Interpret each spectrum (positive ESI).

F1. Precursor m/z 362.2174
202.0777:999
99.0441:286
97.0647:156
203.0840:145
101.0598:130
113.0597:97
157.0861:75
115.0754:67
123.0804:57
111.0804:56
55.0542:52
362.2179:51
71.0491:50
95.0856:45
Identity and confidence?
Tentative composition C17H32NO7+. Another ion of the same compound would help confirm this. Some main peaks are unassigned, so the spectrum may be mixed. Retention time: 8.6 min.

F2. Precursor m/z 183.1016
105.0334:999 <C7H5O+ (loss of C3H10O2)>
123.0804:819
113.9636:792
159.9692:500
183.1017:399 <C10H15O3+ precursor>
131.9742:379
141.9585:339
95.0854:274 <C7H11+ (loss of C3H4O3)>
165.0911:203 <C10H13O2+ (loss of H2O)>
137.0960:194 <C9H13O+ (loss of CH2O2)>
154.9899:153
113.0597:109 <C6H9O2+ (loss of C4H6O)>
119.0855:103 <C9H11+ (loss of CH2O2 + H2O)>
97.9688:91
Best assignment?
C10H15O3+; most likely C10H14O3 as [M+H]+. No structure assigned. This scan alone may not settle the call. Retention time: 8.9 min.

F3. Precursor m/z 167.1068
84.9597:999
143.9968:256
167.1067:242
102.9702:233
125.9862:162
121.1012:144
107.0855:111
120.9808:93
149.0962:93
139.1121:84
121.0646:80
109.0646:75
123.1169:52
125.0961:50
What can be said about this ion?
Tentative composition C10H15O2+. Some main peaks are unassigned, so the spectrum may be mixed. Retention time: 8.6 min.

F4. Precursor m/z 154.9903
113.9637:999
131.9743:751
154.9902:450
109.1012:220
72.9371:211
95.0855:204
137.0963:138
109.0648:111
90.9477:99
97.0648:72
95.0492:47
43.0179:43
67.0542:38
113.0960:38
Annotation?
Probably not a sample metabolite as such: iron adduct ion, FeC4H7N2O+. Retention time: 8.7 min.

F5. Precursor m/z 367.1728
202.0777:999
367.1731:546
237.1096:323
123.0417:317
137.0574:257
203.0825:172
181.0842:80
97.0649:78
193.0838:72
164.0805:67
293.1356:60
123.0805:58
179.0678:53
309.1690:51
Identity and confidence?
C17H28NaO7+; most likely C17H28O7 as [M+Na]+. No structure assigned. Retention time: 8.6 min.

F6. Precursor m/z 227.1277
202.0777:999
191.1796:343
151.1482:298
121.1012:294 <C9H13+ (loss of C3H6O4)>
95.0855:275 <C7H11+ (loss of C5H8O4)>
123.0805:244
109.1011:244 <C8H13+ (loss of C4H6O4)>
227.1274:197 <C12H19O4+ precursor>
169.0861:186 <C9H13O3+ (loss of C3H6O)>
149.1324:184 <C11H17+ (loss of CH2O4)>
69.0699:170 <C5H9+ (loss of C7H10O4)>
203.0848:160
135.1169:156 <C10H15+ (loss of C2H4O4)>
83.0856:146 <C6H11+ (loss of C6H8O4)>
Identity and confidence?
C12H19O4+; most likely C12H18O4 as [M+H]+. No structure assigned. Retention time: 9.1 min.

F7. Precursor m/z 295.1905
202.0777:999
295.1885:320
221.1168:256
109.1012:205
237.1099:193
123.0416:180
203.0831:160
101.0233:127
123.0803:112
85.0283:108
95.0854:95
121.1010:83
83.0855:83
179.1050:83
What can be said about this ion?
Tentative composition C17H27O4+. This spectrum alone may not be enough to confirm it. Retention time: 9.0 min.

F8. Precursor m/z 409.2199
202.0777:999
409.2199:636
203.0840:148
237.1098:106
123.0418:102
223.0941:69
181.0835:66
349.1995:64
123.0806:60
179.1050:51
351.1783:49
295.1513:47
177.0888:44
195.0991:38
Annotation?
Candidate ion formulas, none certain: C20H34NaO7+ (score 0.17, explains 65%). Retention time: 8.5 min.

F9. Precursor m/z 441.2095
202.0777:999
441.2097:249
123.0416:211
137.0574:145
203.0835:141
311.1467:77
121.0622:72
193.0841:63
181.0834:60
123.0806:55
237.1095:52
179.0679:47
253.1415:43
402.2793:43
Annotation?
Candidate ion formulas, none certain: C20H34NaO9+ (score 0.57, explains 84%). Top candidate: [M+Na]+ of C20H34O9. Assuming C20H34NaO9+: assigned ions: 311.1467 C14H24NaO6+, 253.1415 C12H22NaO4+, 237.1095 C11H18NaO4+, 193.0841 C9H14NaO3+, 181.0834 C8H14NaO3+, 179.0679 C8H12NaO3+, 137.0574 C6H10NaO2+, 123.0416 C5H8NaO2+, 121.0622 C6H10NaO+. Retention time: 8.9 min.

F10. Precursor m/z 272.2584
254.2476:999 <C16H32NO+ (loss of H2O)>
272.2583:861 <C16H34NO2+ precursor>
202.0777:729
203.0833:162
100.0756:57 <C5H10NO+ (loss of C11H24O)>
254.2112:53
255.1230:35
86.0600:33
248.8786:31
97.1014:29
237.1852:27
125.9232:25
247.2191:25
209.1151:24
Which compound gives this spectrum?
C16H34NO2+; most likely C16H33NO2 as [M+H]+. No structure assigned. Retention time: 8.5 min.

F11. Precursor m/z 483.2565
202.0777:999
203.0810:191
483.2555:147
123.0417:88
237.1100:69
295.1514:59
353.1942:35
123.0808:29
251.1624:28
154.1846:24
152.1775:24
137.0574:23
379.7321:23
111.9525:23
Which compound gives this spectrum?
Unknown. Retention time: 8.8 min.

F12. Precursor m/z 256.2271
202.0777:999
97.1012:248 <C7H13+ (loss of C8H17NO2)>
69.0698:231 <C5H9+ (loss of C10H21NO2)>
95.0856:215 <C7H11+ (loss of C8H19NO2)>
203.1797:185 <C15H23+ (loss of 2 H2O + NH3)>
221.1900:174 <C15H25O+ (loss of H2O + NH3)>
203.0840:168
81.0697:161 <C6H9+ (loss of C9H21NO2)>
137.0962:159 <C9H13O+ (loss of C6H17NO)>
256.2270:154 <C15H30NO2+ precursor>
83.0856:149 <C6H11+ (loss of C9H19NO2)>
121.1013:134 <C9H13+ (loss of C6H17NO2)>
109.1011:122 <C8H13+ (loss of C7H17NO2)>
111.1167:113 <C8H15+ (loss of C7H15NO2)>
Annotation?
C15H30NO2+; most likely C15H26O2 as [M+NH4]+. No structure assigned. Retention time: 9.0 min.

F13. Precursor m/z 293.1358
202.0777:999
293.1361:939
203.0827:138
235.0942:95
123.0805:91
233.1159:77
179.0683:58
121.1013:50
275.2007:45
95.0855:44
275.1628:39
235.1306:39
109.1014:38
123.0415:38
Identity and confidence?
Composition C14H22NaO5+; not identified further. Another ion of the same compound would help confirm this. Retention time: 8.7 min.

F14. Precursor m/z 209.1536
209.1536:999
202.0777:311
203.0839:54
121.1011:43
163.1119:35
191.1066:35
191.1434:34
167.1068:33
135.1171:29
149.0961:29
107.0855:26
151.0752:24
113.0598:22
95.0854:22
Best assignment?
C13H21O2+; most likely C13H20O2 as [M+H]+. No structure assigned. Retention time: 8.6 min.

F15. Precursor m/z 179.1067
179.1067:999 <C11H15O2+ precursor>
137.0961:497 <C9H13O+ (loss of C2H2O)>
155.9747:168
161.0961:164 <C11H13O+ (loss of H2O)>
133.1012:150 <C10H13+ (loss of CH2O2)>
121.1012:108 <C9H13+ (loss of C2H2O2)>
121.0647:97 <C8H9O+ (loss of C3H6O)>
43.0178:76 <C2H3O+ (loss of C9H12O)>
109.1011:74 <C8H13+ (loss of C3H2O2)>
151.1116:74 <C10H15O+ (loss of CO)>
119.0856:69 <C9H11+ (loss of C2H4O2)>
161.1322:62
127.9798:57
95.0854:53 <C7H11+ (loss of C4H4O2)>
Identity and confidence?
C11H15O2+; most likely C11H14O2 as [M+H]+. No structure assigned. Class: Organooxygen compounds. Retention time: 8.9 min.
Chance of each structure for C11H14O2 [M+H]+: 3-acetyl-2,4,4-trimethylcyclohexa-2,5-dien-1-one, CC(=O)C1=C(C)C(=O)C=CC1(C)C: 16%; 2,6-dimethyl-6-(2-oxopropyl)cyclohexa-2,4-dien-1-one, CC(=O)CC1(C)C=CC=C(C)C1=O: 10%; 5-acetyl-4,6,6-trimethylcyclohexa-2,4-dien-1-one, CC(=O)C1=C(C)C=CC(=O)C1(C)C: 7%; other: 67%

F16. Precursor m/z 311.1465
237.1119:999 <C13H17O4+ (loss of CH7NaO2)>
209.1173:914 <C12H17O3+ (loss of C2H7NaO3)>
202.0777:544
311.1466:425 <C14H24NaO6+ precursor>
255.1224:252 <C13H19O5+ (loss of CH5NaO)>
293.1750:135
123.0416:108 <C5H8NaO2+ (loss of C9H16O4)>
203.0853:100
57.0700:56 <C4H9+>
123.0806:54
181.0838:52 <C8H14NaO3+ (loss of C6H10O3)>
153.0549:46 <C8H9O3+ (loss of C6H15NaO3)>
109.1011:42 <C8H13+>
181.0496:38
What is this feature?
Tentative composition C14H24NaO6+. Retention time: 8.6 min.

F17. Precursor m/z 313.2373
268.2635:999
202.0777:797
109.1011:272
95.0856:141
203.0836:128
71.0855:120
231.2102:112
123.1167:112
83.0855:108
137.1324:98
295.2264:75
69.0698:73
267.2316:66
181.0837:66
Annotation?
C18H33O4+; most likely C18H32O4 as [M+H]+. No structure assigned. Retention time: 9.0 min.

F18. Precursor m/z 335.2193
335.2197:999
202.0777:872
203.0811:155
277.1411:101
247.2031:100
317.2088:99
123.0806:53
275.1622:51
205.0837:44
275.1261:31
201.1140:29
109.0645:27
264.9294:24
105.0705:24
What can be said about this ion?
Tentative composition C18H32NaO4+. Another ion of the same compound would help confirm this. Retention time: 9.0 min.

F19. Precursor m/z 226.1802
226.1800:999 <C13H24NO2+ precursor>
202.0777:850
180.1747:420 <C12H22N+ (loss of CH2O2)>
163.1479:198 <C12H19+ (loss of CH5NO2)>
83.0855:164 <C6H11+ (loss of C7H13NO2)>
198.1856:159 <C12H24NO+ (loss of CO)>
81.0699:150 <C6H9+ (loss of C7H15NO2)>
203.0834:134
95.0855:107 <C7H11+ (loss of C6H13NO2)>
181.1586:107 <C12H21O+ (loss of CH3NO)>
97.1011:92 <C7H13+ (loss of C6H11NO2)>
208.1691:84 <C13H22NO+ (loss of H2O)>
107.0855:78 <C8H11+ (loss of C5H13NO2)>
97.0646:68 <C6H9O+ (loss of C7H15NO)>
What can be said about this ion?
Composition C13H24NO2+; not identified further. Retention time: 8.5 min.

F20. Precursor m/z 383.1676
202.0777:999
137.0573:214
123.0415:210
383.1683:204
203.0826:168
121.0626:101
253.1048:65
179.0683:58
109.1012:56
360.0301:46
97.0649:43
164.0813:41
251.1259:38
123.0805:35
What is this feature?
Candidate ion formulas, none certain: C17H28NaO8+ (score 0.35, explains 77%). By mass alone: 109.1012 C8H13+. Retention time: 9.0 min.

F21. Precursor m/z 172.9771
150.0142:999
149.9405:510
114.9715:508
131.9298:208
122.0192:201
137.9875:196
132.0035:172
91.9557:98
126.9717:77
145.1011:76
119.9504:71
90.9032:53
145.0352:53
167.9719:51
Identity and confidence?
Likely inorganic or metal-containing ion. Retention time: 8.8 min.

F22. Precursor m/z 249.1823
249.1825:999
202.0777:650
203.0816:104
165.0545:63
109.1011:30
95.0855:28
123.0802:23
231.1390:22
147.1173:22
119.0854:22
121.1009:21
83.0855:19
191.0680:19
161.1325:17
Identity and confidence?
Composition C14H26NaO2+; not identified further. Another ion of the same compound would help confirm this. Retention time: 9.1 min.

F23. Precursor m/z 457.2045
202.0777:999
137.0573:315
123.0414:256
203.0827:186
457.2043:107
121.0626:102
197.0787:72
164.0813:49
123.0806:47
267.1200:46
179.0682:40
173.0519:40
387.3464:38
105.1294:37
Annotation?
Candidate ion formulas, none certain: C20H34NaO10+ (score 0.69, explains 73%). Top candidate: [M+Na]+ of C20H34O10. Assuming C20H34NaO10+: fragment formulas: 267.1200 C12H20NaO5+, 197.0787 C8H14NaO4+, 179.0682 C8H12NaO3+, 137.0573 C6H10NaO2+, 123.0414 C5H8NaO2+, 121.0626 C6H10NaO+. Retention time: 8.9 min.

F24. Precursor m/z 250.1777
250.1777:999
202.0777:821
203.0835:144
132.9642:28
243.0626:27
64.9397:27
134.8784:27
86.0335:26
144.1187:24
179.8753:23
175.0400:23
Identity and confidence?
Composition C13H25NNaO2+; not identified further. Another ion of the same compound would help confirm this. Retention time: 8.7 min.

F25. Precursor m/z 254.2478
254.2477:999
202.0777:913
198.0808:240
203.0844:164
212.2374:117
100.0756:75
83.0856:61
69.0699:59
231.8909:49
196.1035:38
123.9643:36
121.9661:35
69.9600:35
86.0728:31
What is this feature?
Tentative composition C16H32NO+. Another ion of the same compound would help confirm this. Retention time: 8.5 min.

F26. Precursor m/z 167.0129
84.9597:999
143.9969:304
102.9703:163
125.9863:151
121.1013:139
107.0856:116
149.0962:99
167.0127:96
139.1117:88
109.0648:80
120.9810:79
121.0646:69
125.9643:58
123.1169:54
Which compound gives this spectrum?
Likely inorganic or metal-containing ion. Retention time: 8.5 min.

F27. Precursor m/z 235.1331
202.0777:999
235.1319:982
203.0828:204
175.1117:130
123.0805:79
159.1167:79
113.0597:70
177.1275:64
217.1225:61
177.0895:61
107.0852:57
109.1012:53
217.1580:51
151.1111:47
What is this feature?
C14H19O3+; most likely C14H18O3 as [M+H]+. No structure assigned. Retention time: 9.0 min.

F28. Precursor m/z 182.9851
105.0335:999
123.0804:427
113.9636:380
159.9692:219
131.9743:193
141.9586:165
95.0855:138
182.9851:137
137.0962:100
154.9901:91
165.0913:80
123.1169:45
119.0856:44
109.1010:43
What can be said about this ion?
Probably not a sample metabolite as such: iron adduct ion, FeC5H7N2O2+. Retention time: 8.8 min.

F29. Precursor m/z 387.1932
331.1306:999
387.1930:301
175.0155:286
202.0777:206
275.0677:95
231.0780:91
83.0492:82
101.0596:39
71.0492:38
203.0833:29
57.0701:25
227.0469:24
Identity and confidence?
Candidate ion formulas, none certain: C19H32O6P+ (score 0.59, explains 100%); C24H28NaO3+ (score 0.14, explains 100%). Assuming C19H32O6P+: assigned ions: 331.1306 C15H24O6P+, 275.0677 C11H16O6P+, 231.0780 C10H16O4P+, 175.0155 C6H8O4P+, 83.0492 C5H7O+. Neutral losses: C4H8 to 331.1306. Retention time: 8.9 min.

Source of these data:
Acquired on: Orbitrap Exploris 480
Study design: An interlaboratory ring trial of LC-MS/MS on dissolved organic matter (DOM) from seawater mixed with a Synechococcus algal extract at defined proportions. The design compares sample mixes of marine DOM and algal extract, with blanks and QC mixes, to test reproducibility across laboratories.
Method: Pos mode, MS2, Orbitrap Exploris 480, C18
Run type: blank
Dataset: DOM Interlab Ring Trial LCMS - Lab 26
